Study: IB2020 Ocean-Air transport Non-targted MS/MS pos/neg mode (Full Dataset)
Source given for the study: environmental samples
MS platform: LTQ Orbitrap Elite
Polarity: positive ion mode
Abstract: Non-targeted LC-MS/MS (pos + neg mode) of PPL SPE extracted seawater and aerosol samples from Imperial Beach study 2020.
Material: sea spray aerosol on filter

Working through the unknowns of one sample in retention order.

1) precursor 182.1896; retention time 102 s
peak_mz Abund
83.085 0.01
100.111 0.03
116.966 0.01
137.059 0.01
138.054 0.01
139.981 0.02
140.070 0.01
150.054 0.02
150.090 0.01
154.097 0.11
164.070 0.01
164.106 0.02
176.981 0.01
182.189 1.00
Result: Tentative composition C12H24N+.

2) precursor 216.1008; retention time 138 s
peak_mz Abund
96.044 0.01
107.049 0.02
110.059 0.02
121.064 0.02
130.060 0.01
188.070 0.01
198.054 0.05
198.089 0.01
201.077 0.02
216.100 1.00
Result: The ion is C13H14NO2+. Confidence 1.00.
Assigned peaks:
  216.100 = precursor
  201.077 = C12H11NO2+•
  188.070 = C11H10NO2+ (loss of C2H4)
  121.064 = C8H9O+ (loss of C5H5NO)
  110.059 = C6H8NO+
  107.049 = C7H7O+
  96.044 = C5H6NO+

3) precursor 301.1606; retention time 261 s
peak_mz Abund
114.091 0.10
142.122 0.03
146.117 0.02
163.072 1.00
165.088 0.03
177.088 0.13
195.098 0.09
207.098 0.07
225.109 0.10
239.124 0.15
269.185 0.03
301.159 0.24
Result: Tentative composition C11H21N6O4+. Confidence 0.70.
Possible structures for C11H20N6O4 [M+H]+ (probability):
  COCNc1nc(NC(C)=O)nc(N(COC)COC)n1, p=0.10
  none of these, p=0.90
Assigned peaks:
  301.159 = precursor
  239.124 = C9H15N6O2+ (loss of C2H6O2)
  225.109 = C8H13N6O2+ (loss of C3H8O2)
  207.098 = C8H11N6O+ (loss of C3H10O3)
  195.098 = C7H11N6O+
  163.072 = C6H7N6+
  114.091 = C6H12NO+
